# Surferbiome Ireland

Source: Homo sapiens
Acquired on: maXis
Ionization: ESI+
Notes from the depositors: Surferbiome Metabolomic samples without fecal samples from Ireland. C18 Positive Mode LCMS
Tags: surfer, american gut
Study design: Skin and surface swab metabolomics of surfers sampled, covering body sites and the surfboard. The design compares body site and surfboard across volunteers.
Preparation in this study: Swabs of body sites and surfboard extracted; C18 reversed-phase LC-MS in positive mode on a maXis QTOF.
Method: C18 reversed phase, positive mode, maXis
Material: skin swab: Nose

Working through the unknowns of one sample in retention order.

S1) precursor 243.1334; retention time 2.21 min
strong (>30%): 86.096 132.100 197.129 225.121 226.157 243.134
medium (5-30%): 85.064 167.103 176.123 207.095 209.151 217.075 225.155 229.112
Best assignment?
Best ion formula, uncertain: C11H19N2O4+.

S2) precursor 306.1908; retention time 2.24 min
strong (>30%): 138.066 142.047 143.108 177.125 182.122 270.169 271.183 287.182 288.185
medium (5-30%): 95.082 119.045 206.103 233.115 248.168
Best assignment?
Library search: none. Formula: undetermined. Mass differences fit 2 H2O to 270.169. Small ions: 143.108 C8H15O2+.

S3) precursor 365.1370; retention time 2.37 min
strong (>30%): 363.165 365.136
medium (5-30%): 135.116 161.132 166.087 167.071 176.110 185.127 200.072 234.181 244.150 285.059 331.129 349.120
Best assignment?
Best ion formula, uncertain: C20H22NaO5+. This ion alone may not settle the call.

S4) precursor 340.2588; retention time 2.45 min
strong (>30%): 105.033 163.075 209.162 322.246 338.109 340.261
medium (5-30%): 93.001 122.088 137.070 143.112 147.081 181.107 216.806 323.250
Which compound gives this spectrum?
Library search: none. Formula: undetermined.

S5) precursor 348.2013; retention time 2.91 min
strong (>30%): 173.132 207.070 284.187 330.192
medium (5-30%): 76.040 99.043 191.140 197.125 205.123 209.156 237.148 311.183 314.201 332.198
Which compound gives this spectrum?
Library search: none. Tentative formulas, best first: C16H30NO7+ (score 0.88, explains 45%). If right, neutral C16H29NO7, [M+H]+. If C16H30NO7+: main product ions: 330.192 C16H28NO6+, 284.187 C15H26NO4+, 237.148 C14H21O3+, 205.123 C13H17O2+, 173.132 C13H17+, 99.043 C5H7O2+, 76.040 C2H6NO2+.

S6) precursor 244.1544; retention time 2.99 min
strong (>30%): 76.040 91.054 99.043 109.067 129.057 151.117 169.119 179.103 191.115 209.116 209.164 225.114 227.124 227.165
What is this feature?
Best ion formula, uncertain: C12H22NO4+. Some main peaks are unassigned, so the spectrum may be mixed.

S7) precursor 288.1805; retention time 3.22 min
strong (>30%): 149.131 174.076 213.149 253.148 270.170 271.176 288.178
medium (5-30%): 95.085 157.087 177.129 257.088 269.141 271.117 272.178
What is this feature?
The ion is C14H26NO5+. Some main peaks are unassigned, so the spectrum may be mixed.

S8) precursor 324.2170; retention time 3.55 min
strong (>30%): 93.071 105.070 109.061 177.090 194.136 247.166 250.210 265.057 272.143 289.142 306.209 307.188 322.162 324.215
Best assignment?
The ion is C18H30NO4+.

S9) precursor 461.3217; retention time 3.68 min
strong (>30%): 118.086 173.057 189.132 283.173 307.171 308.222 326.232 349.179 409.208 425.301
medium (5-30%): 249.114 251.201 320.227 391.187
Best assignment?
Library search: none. Formula: undetermined. Mass differences fit 2 H2O to 425.301. Small ions: 118.086 C5H12NO2+.

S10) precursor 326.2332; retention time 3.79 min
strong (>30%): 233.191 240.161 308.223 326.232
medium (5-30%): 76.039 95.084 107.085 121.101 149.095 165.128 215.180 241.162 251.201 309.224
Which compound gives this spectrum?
Ion C18H32NO4+, likely [M+H]+ of C18H31NO4; structure open.
Peak assignments: 326.232: C18H32NO4+ precursor; 308.223: C18H30NO3+ (H2O lost); 251.201: C16H27O2+ (C2H5NO2 lost); 233.191: C16H25O+ (C2H7NO3 lost); 215.180: C16H23+; 165.128: C11H17O+; 121.101: C9H13+; 107.085: C8H11+; 76.039: C2H6NO2+

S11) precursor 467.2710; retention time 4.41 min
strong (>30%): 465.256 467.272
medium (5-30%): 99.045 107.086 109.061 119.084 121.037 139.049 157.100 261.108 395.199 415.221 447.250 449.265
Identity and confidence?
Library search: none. Formula: undetermined. Small ions: 107.086 C8H11+, 99.045 C5H7O2+.

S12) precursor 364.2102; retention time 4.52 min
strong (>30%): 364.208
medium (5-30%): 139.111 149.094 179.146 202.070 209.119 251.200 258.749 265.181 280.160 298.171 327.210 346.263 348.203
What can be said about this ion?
Best ion formula, uncertain: C18H31NNaO5+. This ion alone may not settle the call.

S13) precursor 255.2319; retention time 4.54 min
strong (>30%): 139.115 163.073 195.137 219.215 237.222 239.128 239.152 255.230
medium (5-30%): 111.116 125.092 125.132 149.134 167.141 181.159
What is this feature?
Best ion formula, uncertain: C16H31O2+. Some main peaks are unassigned, so the spectrum may be mixed.

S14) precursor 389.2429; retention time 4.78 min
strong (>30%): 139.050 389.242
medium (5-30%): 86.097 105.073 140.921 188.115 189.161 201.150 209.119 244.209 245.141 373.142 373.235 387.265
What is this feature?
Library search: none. Formula: undetermined. Small ions: 86.097 C5H12N+.

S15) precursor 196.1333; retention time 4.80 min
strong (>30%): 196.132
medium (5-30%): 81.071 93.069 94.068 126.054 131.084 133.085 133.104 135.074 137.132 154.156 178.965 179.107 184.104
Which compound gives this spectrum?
The ion is C11H18NO2+.

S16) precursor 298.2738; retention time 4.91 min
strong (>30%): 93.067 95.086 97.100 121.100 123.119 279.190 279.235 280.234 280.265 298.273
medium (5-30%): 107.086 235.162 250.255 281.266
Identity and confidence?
The ion is C18H36NO2+. Some main peaks are unassigned, so the spectrum may be mixed.

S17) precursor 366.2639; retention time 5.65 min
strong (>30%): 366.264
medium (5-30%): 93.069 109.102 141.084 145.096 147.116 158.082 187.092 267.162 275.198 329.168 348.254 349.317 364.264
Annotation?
The ion is C21H36NO4+.

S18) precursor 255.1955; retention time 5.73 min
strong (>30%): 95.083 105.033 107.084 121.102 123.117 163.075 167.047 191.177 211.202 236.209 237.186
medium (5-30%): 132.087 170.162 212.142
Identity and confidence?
The ion is C15H27O3+. Some main peaks are unassigned, so the spectrum may be mixed.

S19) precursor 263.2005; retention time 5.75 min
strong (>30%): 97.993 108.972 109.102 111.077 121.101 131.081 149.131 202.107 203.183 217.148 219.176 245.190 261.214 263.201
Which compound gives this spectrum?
The ion is C17H27O2+. Some main peaks are unassigned, so the spectrum may be mixed.

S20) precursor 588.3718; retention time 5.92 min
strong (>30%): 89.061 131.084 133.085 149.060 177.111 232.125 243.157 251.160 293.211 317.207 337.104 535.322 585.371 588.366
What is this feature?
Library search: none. Formula: undetermined. Small ions: 89.061 C4H9O2+. Possible markers: 89.061 (polyethylene glycol unit).

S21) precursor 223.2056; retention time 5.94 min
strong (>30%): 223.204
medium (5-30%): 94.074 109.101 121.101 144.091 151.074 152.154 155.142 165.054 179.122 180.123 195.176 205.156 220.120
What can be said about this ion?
Ion C15H27O+, likely [M+H]+ of C15H26O; structure open.

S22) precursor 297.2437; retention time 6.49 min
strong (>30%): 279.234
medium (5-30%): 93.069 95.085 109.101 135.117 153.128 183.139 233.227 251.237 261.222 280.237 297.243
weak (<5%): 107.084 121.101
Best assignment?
Ion C18H33O3+, likely [M+H]+ of C18H32O3; structure open.

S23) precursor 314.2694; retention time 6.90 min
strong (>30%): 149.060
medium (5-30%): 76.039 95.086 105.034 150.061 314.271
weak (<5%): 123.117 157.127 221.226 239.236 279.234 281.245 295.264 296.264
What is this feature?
Ion C18H36NO3+, likely [M+H]+ of C18H35NO3; structure open.

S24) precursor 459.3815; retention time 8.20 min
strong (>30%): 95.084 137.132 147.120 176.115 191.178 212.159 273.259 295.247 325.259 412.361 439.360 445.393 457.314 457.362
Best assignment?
The ion is C30H51O3+. This scan alone may not settle the call. Some main peaks are unassigned, so the spectrum may be mixed.
